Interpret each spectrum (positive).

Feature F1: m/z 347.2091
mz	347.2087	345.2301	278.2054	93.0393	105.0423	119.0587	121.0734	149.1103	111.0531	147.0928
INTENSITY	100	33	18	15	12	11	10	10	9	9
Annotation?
No annotation. RT 296 s.

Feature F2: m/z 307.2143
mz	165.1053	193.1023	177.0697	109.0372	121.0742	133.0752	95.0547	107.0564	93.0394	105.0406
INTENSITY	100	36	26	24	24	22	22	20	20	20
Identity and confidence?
Fragments with one fitting formula: 133.0752 C8H9N2+. RT 296 s.

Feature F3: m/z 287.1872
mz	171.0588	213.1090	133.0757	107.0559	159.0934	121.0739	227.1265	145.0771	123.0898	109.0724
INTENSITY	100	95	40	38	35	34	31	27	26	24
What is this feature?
Fragments with one fitting formula: 133.0757 C8H9N2+. RT 298 s.

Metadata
Organism or sample type: Clitocybe nebularis
MS platform: impact HD
Sample: extract: methanol; setting: wild collected, mushroom festival, rural; material: mushroom fruiting body tissue
Title: Mount Pisgah Mushrooms 2019 Samples
